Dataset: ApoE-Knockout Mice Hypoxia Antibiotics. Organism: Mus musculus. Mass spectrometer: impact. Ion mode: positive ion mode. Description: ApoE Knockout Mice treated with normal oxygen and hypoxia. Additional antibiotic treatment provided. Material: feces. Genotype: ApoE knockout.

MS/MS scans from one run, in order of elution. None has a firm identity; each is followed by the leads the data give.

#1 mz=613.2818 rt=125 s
• [126.0218, 0.229] "C2H8NO3S+"
• [159.1148, 0.064]
• [185.1358, 0.047] "C11H21S+"
• [199.1498, 0.074]
• [208.0618, 0.129] "C13H8N2O+•"
• [209.1284, 0.046] "C11H17N2O2+"
• [213.1604, 0.090] "C11H21N2O2+"
• [215.1415, 0.046] "C15H19O+"
• [227.1435, 0.071] "C16H19O+"
• [241.1505, 0.053]
• [319.2390, 0.104]
• [320.2451, 0.055]
• [337.2516, 0.387]
• [338.2544, 0.134]
• [352.1547, 0.052]
• [354.1739, 0.078]
• [462.2659, 1.000]
• [463.2686, 0.254]
• [464.2679, 0.072]
• [480.2759, 0.209]
• [481.2806, 0.060]
• [498.2889, 0.097] "C23H48NO6S2+ (C3HNO4 lost)"
-> [M+NH4]+ of C26H45NO10S2; a weak lead is 3-Sulfocholyltaurine, CC(CCC(=O)NCCS(=O)(=O)O)C1CCC2C3C(O)CC4CC(OS(=O)(=O)O)CCC4(C)C3CC(O)C12C or something close to it. Confidence 0.52.
Candidates for C26H45NO10S2 [M+NH4]+, with the chance of each: 3-Sulfocholyltaurine, CC(CCC(=O)NCCS(=O)(=O)O)C1CCC2C3C(O)CC4CC(OS(=O)(=O)O)CCC4(C)C3CC(O)C12C: 0.28 | CC(CCC(=O)NCCS(=O)(=O)O)C1CCC2C3C(OS(=O)(=O)O)CC4CC(O)CCC4(C)C3CC(O)C12C: 0.14 | CC(CCC(=O)NCCS(=O)(=O)O)C1CCC2C3C(O)CC4CC(O)CCC4(C)C3CC(OS(=O)(=O)O)C12C (in silico): 0.03 | something else: 0.55

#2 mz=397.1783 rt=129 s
• [137.0824, 0.034]
• [147.0656, 0.037]
• [148.0752, 0.267] "C9H10NO+"
• [150.0920, 0.052] "C9H12NO+"
• [162.0912, 0.032]
• [163.0984, 0.049]
• [164.1053, 0.027]
• [176.1069, 0.212] "C11H14NO+"
• [178.1227, 0.026]
• [188.1077, 0.060] "C12H14NO+"
• [190.1221, 0.059] "C12H16NO+"
• [191.1295, 0.031]
• [192.1013, 0.035]
• [192.1376, 0.281] "C12H18NO+"
• [193.1418, 0.048]
• [201.1138, 0.050]
• [202.1198, 0.052]
• [216.1374, 0.277] "C14H18NO+ (C5H11NO4S lost)"
• [217.1407, 0.070]
• [227.1180, 0.041] "C14H15N2O+ (C5H14O4S lost)"
• [234.1486, 1.000] "C14H20NO2+ (C5H9NO3S lost)"
• [235.1508, 0.125]
-> Tentative composition C19H29N2O5S+. Confidence 0.56.

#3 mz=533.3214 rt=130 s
• [126.0218, 1.000] "C2H8NO3S+"
• [148.0040, 0.244]
• [159.1160, 0.151] "C12H15+"
• [161.1306, 0.213]
• [173.1331, 0.135] "C13H17+"
• [199.1507, 0.139] "C12H23S+"
• [208.0620, 0.397] "C13H8N2O+•"
• [227.1428, 0.177] "C16H19O+"
• [317.2237, 0.133] "C16H33N2O2S+"
• [319.2367, 0.135] "C19H31N2O2+"
• [335.2359, 0.386]
• [336.2375, 0.210] "C16H34NO6+ (C10H15NOS lost)"
• [337.2508, 0.241]
• [353.2450, 0.244]
• [411.2505, 0.238]
• [460.2499, 0.391] "C23H40O7S+•"
• [461.2616, 0.125]
• [462.2656, 0.225] "C26H40NO4S+ (H9NO3 lost)"
• [478.2597, 0.394]
• [479.2619, 0.231]
• [480.2726, 0.174]
• [496.2737, 0.253]
-> Likely formula C26H45NO7S ([M+NH4]+, ion C26H49N2O7S+). Class: Steroids and steroid derivatives. This scan alone may not settle the call. Confidence 0.86.
Candidates for C26H45NO7S [M+NH4]+, with the chance of each: taurohyocholic acid, CC(CCC(=O)NCCS(=O)(=O)O)C1CCC2C3C(O)C(O)C4CC(O)CCC4(C)C3CCC12C: 0.22 | CC(CCC(=O)NCCS(=O)(=O)O)C1CCC2C3(O)CCC4CC(O)CCC4(C)C3CC(O)C12C: 0.04 | CC(CCC(=O)NCCS(=O)(=O)O)C1CCC2(O)C3C(O)CC4CC(O)CCC4(C)C3CCC12C: 0.03 | something else: 0.71

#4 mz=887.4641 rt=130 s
• [183.1488, 0.097] "C10H19N2O+"
• [211.1425, 0.118]
• [229.1555, 0.110] "C11H21N2O3+"
• [233.1266, 0.078]
• [245.1292, 0.110] "C14H17N2O2+"
• [252.1341, 0.066] "C12H18N3O3+"
• [261.1228, 0.144] "C14H17N2O3+"
• [326.2065, 0.060]
• [337.2226, 0.384]
• [338.2268, 0.090]
• [365.2166, 0.377]
• [366.2173, 0.119]
• [383.2293, 0.298]
• [399.2010, 0.067]
• [408.1893, 0.080]
• [480.2812, 0.454]
• [481.2867, 0.108]
• [505.2393, 0.099]
• [627.3467, 0.172]
• [744.4040, 0.068] "C40H54N7O7+ (C6H9NO3 lost)"
• [772.4036, 0.172]
• [887.4668, 1.000] "precursor"
-> Likely formula C46H62N8O10 ([M+H]+, ion C46H63N8O10+). Confidence 0.75.
Candidates for C46H62N8O10 [M+H]+, with the chance of each: CCC(C)C(NC(=O)C1CCCN1C(=O)CNC(=O)C1CCCN1C(=O)C(Cc1ccccc1)NC(=O)C1CCCN1C(=O)C(N)Cc1ccc(O)cc1)C(=O)N1CCCC1C(=O)O: 0.30 | CC(C)CC(NC(=O)C1CCCN1C(=O)CNC(=O)C1CCCN1C(=O)C(Cc1ccccc1)NC(=O)C1CCCN1C(=O)C(N)Cc1ccc(O)cc1)C(=O)N1CCCC1C(=O)O (in silico): 0.03 | something else: 0.67

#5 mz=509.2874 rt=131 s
• [85.0286, 0.465] "C4H5O2+"
• [121.1011, 0.173] "C9H13+"
• [126.0221, 0.907] "C2H8NO3S+"
• [133.1003, 0.182] "C10H13+"
• [144.0991, 0.154]
• [147.1161, 0.188] "C11H15+"
• [173.1314, 0.155] "C13H17+"
• [177.1655, 0.217]
• [185.1345, 0.159] "C11H21S+"
• [195.1728, 0.173] "C13H23O+"
• [197.1338, 0.162]
• [199.1457, 0.157]
• [211.1490, 0.209] "C16H19+"
• [241.1914, 0.163] "C13H25N2O2+"
• [259.1894, 0.422] "C14H27O4+"
• [297.2035, 0.181]
• [317.2467, 0.178] "C21H33O2+ (C2H12N2O6S lost)"
• [323.2347, 0.144] "C15H35N2O3S+ (C8H10O5 lost)"
• [384.2735, 1.000] "C21H38NO5+ (C2H7NO3S lost)"
• [385.2789, 0.260]
• [387.2526, 0.350]
• [509.2900, 0.737] "precursor"
-> Likely formula C23H44N2O8S ([M+H]+, ion C23H45N2O8S+). Confidence 0.87.
Candidates for C23H44N2O8S [M+H]+, with the chance of each: C[N+](C)(C)CC(CC(=O)[O-])OC(=O)CCCCCCCCCCCCC(=O)NCCS(=O)(=O)O (in silico): 0.22 | something else: 0.78

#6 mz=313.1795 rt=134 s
• [119.0864, 0.119]
• [155.0855, 0.158] "C12H11+ (C8H14O3 lost)"
• [167.0867, 0.201]
• [168.0922, 0.136] "C13H12+•"
• [169.1017, 0.341] "C13H13+ (C7H12O3 lost)"
• [173.0963, 0.233] "C12H13O+ (C8H12O2 lost)"
• [183.1155, 0.197] "C14H15+ (C6H10O3 lost)"
• [187.1123, 0.158] "C13H15O+ (C7H10O2 lost)"
• [193.0993, 0.178]
• [195.1156, 0.191] "C15H15+ (C5H10O3 lost)"
• [197.0950, 0.287] "C14H13O+ (C6H12O2 lost)"
• [199.1082, 0.116]
• [207.1150, 0.116]
• [209.1320, 0.198] "C16H17+ (C4H8O3 lost)"
• [210.1392, 0.185] "C16H18+•"
• [211.1128, 1.000]
• [212.1139, 0.146]
• [223.1452, 0.116]
• [225.1270, 0.189] "C16H17O+ (C4H8O2 lost)"
• [238.1720, 0.179] "C18H22+•"
• [267.1741, 0.371] "C19H23O+ (CH2O2 lost)"
• [268.1753, 0.135]
-> Likely formula C20H24O3 ([M+H]+, ion C20H25O3+). Confidence 0.87.
Candidates for C20H24O3 [M+H]+, with the chance of each: CCc1c(C)ccc2c1C(=O)CC1C3(C)CCCC21COC3=O: 0.26 | C=C(C)c1ccc2c(c1)C(=O)CC1C(C)(C(=O)O)CCCC21C (in silico): 0.08 | CCc1c(C)ccc2c1C(=O)CC1C3(C)CCCC21OCC3=O: 0.04 | something else: 0.62

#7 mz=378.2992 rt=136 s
• [91.0541, 0.105] "C7H7+"
• [173.0820, 0.021]
• [174.0912, 0.088] "C11H12NO+"
• [188.1068, 0.045] "C12H14NO+ (C11H26O2 lost)"
• [201.1149, 0.066]
• [202.1225, 1.000] "C13H16NO+ (C10H24O2 lost)"
• [203.1257, 0.172]
• [216.1383, 0.152]
• [217.1409, 0.029]
• [234.0944, 0.037]
• [268.2266, 0.038]
• [270.2408, 0.054] "C16H32NO2+ (C7H8O lost)"
• [286.2370, 0.211] "C16H32NO3+ (C7H8 lost)"
• [287.2412, 0.021]
• [378.2992, 0.183] "precursor"
-> Tentative composition C23H40NO3+. Confidence 0.67.

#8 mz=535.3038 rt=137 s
• [85.0271, 0.387]
• [107.0848, 0.220] "C8H11+"
• [123.1200, 0.211]
• [126.0222, 0.699] "C2H8NO3S+"
• [133.1030, 0.257]
• [135.1162, 0.253] "C10H15+"
• [145.1005, 0.266] "C11H13+"
• [147.1192, 0.240] "C8H19S+"
• [157.1005, 0.218] "C12H13+"
• [161.1343, 0.248]
• [213.1620, 0.220]
• [221.1898, 0.244] "C15H25O+"
• [249.1847, 0.853] "C16H25O2+"
• [325.2357, 0.290] "C19H33O4+"
• [337.2525, 0.229]
• [409.3061, 0.411] "C23H41N2O4+ (C2H6O4S lost)"
• [410.2910, 1.000]
• [411.2959, 0.334]
• [412.3027, 0.593] "C23H42NO5+ (C2H5NO3S lost)"
• [416.3183, 0.294] "C23H46NO3S+ (C2HNO5 lost)"
• [462.2659, 0.261]
• [535.3011, 0.789] "precursor"
-> Tentative composition C25H47N2O8S+. Confidence 0.52.
Candidates for C25H43NO8S [M+NH4]+, with the chance of each: CC(CCC(=O)NCOS(=O)(=O)O)C1CCC2C3C(O)CC4CC(O)CCC4(C)C3CC(O)C12C: 0.16 | something else: 0.84

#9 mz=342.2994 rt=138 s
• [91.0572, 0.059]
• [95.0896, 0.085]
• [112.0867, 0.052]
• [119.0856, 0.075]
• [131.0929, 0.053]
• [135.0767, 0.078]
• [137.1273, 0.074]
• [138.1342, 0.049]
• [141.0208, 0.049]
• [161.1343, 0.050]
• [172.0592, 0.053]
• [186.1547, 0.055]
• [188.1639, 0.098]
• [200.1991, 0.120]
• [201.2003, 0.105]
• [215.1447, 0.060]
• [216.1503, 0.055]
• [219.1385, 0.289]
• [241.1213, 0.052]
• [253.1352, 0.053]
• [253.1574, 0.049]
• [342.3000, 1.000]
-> Tentative composition C20H40NO3+.

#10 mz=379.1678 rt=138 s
• [79.0561, 0.095]
• [106.0646, 0.256] "C7H8N+"
• [107.0634, 0.113] "C3H11N2S+"
• [114.0363, 0.100] "C5H8NS+"
• [130.0487, 0.113] "C5H8NO3+"
• [143.0841, 0.139]
• [145.0984, 0.128]
• [147.0830, 0.152] "C7H15OS+"
• [160.0434, 0.141]
• [169.1054, 0.174]
• [173.0899, 0.102]
• [188.1088, 0.102] "C9H18NOS+ (C10H9NO3 lost)"
• [202.1234, 1.000] "C13H16NO+ (C6H11NO3S lost)"
• [203.1135, 0.106]
• [203.1327, 0.100]
• [216.1394, 0.256]
• [225.1336, 0.124]
• [234.0964, 0.115]
• [250.1329, 0.117]
• [284.2241, 0.178]
• [286.2383, 0.258]
• [287.2380, 0.124]
-> Likely formula C19H26N2O4S ([M+H]+, ion C19H27N2O4S+). This scan alone may not settle the call. Confidence 0.73.

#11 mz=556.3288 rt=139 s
• [126.0219, 0.970] "C2H8NO3S+"
• [147.1170, 0.416] "C11H15+"
• [148.0043, 0.333]
• [159.1163, 0.575] "C12H15+"
• [161.1316, 0.496] "C12H17+"
• [209.1314, 0.365] "C16H17+"
• [211.1464, 0.500] "C16H19+"
• [239.1790, 0.354] "C18H23+"
• [251.1772, 0.475]
• [253.1938, 0.687] "C19H25+"
• [267.2093, 0.337] "C20H27+"
• [269.1897, 0.804] "C19H25O+"
• [349.2887, 0.411] "C26H37+"
• [367.2990, 0.717] "C26H39O+ (C3H11NO6S lost)"
• [377.2827, 0.848] "C27H37O+ (C2H13NO6S lost)"
• [378.2859, 0.354]
• [379.3007, 0.463]
• [395.2935, 0.764] "C27H39O2+ (C2H11NO5S lost)"
• [457.3277, 0.586] "C29H45O4+ (H5NO3S lost)"
• [502.2940, 0.726] "C26H46O7S+•"
• [504.3117, 1.000]
• [520.3087, 0.362] "C29H46NO5S+ (2 H2O lost)"
-> Likely formula C29H49NO7S ([M+H]+, ion C29H50NO7S+). Confidence 0.83.
Candidates for C29H49NO7S [M+H]+, with the chance of each: CC(=CCCC(C)C1CCC2C3C(O)C(O)C4CC(O)CCC4(C)C3CCC12C)C(=O)NCCS(=O)(=O)O (in silico): 0.07 | CC(CCCC(C)C1CCC2C3C(=O)CC4CC(O)CCC4(C)C3CC(O)C12C)C(=O)NCCS(=O)(=O)O (in silico): 0.03 | something else: 0.90

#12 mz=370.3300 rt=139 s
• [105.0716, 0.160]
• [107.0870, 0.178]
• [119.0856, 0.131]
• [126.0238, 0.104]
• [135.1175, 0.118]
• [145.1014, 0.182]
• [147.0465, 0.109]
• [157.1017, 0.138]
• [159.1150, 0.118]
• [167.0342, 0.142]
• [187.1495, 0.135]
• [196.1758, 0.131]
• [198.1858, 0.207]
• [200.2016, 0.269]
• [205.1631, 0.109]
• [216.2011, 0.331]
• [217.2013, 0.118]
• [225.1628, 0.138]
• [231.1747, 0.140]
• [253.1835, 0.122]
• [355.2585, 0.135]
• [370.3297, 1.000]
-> Tentative composition C22H44NO3+. This scan alone may not settle the call.

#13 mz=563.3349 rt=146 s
• [85.0295, 0.248]
• [95.0847, 0.094] "C7H11+"
• [121.1014, 0.167] "C9H13+"
• [126.0217, 0.430] "C2H8NO3S+"
• [131.0875, 0.117]
• [135.1166, 0.140] "C10H15+"
• [144.1015, 0.241] "C7H14NO2+"
• [159.1170, 0.095] "C12H15+"
• [162.1101, 0.142]
• [165.0903, 0.100] "C10H13O2+"
• [175.1482, 0.104] "C13H19+"
• [259.2060, 0.121] "C18H27O+"
• [277.2153, 0.491] "C18H29O2+"
• [361.2368, 0.143]
• [379.2439, 0.159] "C17H35N2O7+ (C10H16OS lost)"
• [384.2168, 0.117]
• [402.2314, 0.145] "C20H36NO5S+ (C7H15NO3 lost)"
• [437.3377, 0.222]
• [438.3194, 0.828] "C25H44NO5+ (C2H7NO3S lost)"
• [439.3232, 0.325]
• [440.3318, 0.094]
• [563.3342, 1.000] "precursor"
-> Tentative composition C27H51N2O8S+. Confidence 0.72.
Candidates for C27H50N2O8S [M+H]+, with the chance of each: C[N+](C)(C)CC(CC(=O)[O-])OC(=O)CCCCCCCC=CCCCCCCCC(=O)NCCS(=O)(=O)O (in silico): 0.18 | something else: 0.82

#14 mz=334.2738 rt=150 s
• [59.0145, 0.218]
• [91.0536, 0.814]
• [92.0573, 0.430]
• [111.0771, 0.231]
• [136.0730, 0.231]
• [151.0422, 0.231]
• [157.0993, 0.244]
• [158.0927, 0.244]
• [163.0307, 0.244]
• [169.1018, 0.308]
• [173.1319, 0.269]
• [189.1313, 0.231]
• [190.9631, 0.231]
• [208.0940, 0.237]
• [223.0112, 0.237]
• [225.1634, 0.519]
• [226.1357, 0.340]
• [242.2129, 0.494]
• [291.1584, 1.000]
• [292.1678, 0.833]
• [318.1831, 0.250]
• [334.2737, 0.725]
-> Tentative composition C21H36NO2+.

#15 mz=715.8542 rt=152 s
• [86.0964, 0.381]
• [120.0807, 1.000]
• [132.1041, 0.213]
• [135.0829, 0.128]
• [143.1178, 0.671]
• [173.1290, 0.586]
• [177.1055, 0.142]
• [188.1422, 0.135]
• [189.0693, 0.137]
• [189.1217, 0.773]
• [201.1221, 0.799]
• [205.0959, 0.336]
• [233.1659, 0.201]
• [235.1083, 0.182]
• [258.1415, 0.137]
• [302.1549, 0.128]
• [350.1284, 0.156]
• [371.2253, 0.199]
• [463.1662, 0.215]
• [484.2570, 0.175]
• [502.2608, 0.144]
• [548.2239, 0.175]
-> Small ions: 143.1178 C7H15N2O+, 120.0807 C8H10N+, 86.0964 C5H12N+. Possible markers: 120.0807 (phenylalanine immonium), 86.0964 (leucine or isoleucine immonium).

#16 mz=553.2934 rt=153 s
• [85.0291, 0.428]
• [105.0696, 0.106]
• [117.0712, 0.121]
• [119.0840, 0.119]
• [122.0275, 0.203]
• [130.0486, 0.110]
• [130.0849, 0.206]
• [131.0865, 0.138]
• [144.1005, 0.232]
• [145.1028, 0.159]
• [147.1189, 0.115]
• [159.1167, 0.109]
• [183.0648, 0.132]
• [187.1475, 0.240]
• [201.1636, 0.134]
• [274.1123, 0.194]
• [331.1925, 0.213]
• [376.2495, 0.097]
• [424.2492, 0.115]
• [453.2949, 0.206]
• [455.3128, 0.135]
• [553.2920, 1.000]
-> Losses from the precursor: C5H7NO3 to 424.2492. Small ions: 159.1167 C12H15+, 105.0696 C8H9+, 85.0291 C4H5O2+.

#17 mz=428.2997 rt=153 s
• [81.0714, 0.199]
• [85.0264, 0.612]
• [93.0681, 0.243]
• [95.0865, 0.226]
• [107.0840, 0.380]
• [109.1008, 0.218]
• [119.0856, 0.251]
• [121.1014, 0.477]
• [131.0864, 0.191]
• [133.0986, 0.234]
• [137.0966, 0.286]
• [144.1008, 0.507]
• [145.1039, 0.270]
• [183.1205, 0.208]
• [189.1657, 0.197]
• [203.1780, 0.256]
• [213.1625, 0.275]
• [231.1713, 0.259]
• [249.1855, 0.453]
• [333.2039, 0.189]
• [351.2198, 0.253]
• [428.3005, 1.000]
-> Tentative composition C23H42NO6+. This scan alone may not settle the call.

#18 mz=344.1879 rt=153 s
• [85.0163, 0.066]
• [91.0562, 0.069]
• [95.0823, 0.066]
• [96.0950, 0.068]
• [121.1040, 0.083]
• [138.0476, 0.068]
• [139.0202, 0.131] "C7H7OS+"
• [145.1009, 0.072] "C11H13+ (C6H17NO4S lost)"
• [149.0440, 0.075]
• [151.0192, 0.085]
• [154.1631, 0.082]
• [160.0846, 0.068]
• [172.0436, 0.083]
• [220.1579, 0.090]
• [222.1830, 0.387]
• [223.1880, 0.128]
• [239.1453, 1.000] "C14H23OS+ (C3H7NO3 lost)"
• [240.1476, 0.117]
• [240.1962, 0.128] "C14H26NO2+ (C3H4O2S lost)"
• [241.1393, 0.100]
• [258.1477, 0.069] "C16H20NO2+ (CH10O2S lost)"
• [284.1661, 0.149] "C15H26NO2S+ (C2H4O2 lost)"
-> Tentative composition C17H30NO4S+. Confidence 0.52.

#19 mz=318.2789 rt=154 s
• [91.0542, 0.799] "C7H7+"
• [92.0567, 0.166]
• [95.0874, 0.021]
• [120.0813, 0.033]
• [123.1168, 0.029]
• [159.1159, 0.034]
• [214.0624, 0.022]
• [218.1343, 0.020]
• [226.2162, 1.000] "C14H28NO+ (C7H8 lost)"
• [227.2194, 0.184]
• [228.2274, 0.064]
• [232.0067, 0.021]
• [241.8083, 0.021]
• [318.2772, 0.640] "precursor"
-> Ion formula C21H36NO+; adduct and structure open. This scan alone may not settle the call. Confidence 0.94.

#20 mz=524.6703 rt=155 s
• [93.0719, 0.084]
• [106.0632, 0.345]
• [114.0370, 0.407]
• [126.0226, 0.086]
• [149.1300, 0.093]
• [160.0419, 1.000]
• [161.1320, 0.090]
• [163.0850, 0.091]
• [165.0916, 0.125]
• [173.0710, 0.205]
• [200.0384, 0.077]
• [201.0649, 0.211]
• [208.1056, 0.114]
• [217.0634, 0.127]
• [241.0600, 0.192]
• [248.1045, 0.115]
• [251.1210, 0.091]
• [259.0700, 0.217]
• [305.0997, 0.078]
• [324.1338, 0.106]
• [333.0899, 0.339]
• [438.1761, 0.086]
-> Small ions: 165.0916 C10H13O2+, 161.1320 C12H17+.

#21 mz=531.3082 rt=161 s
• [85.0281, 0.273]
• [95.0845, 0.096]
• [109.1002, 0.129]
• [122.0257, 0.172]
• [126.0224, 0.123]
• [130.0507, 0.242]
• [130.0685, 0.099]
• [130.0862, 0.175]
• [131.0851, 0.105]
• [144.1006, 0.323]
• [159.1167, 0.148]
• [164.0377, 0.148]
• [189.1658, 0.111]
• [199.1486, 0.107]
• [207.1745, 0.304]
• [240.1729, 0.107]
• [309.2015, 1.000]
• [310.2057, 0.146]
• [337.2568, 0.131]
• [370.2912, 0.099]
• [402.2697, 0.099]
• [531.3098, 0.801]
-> Tentative composition C27H48O8P+. This scan alone may not settle the call.

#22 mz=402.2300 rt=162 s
• [81.0680, 0.180]
• [82.0732, 0.128]
• [91.0532, 0.130] "C7H7+"
• [93.0714, 0.251]
• [95.0864, 0.264]
• [105.0701, 0.172] "C8H9+"
• [107.0846, 0.130] "C8H11+"
• [109.1005, 0.215] "C8H13+"
• [121.1012, 0.395] "C9H13+"
• [123.0814, 0.134]
• [126.0225, 0.716] "C2H8NO3S+"
• [127.0237, 0.125]
• [135.1166, 0.389] "C10H15+"
• [145.1048, 0.125] "C8H17S+"
• [147.1176, 0.143]
• [149.1318, 0.167] "C11H17+"
• [161.1353, 0.169] "C9H21S+"
• [177.1282, 0.161]
• [189.1636, 0.141] "C14H21+"
• [249.2181, 0.218]
• [259.2054, 0.209] "C18H27O+ (C2H9NO4S lost)"
• [277.2148, 1.000] "C18H29O2+ (C2H7NO3S lost)"
-> A weak lead: FA 18:3;O amide of taurine, C20H35NO5S, [M+H]+. Confidence 0.59.
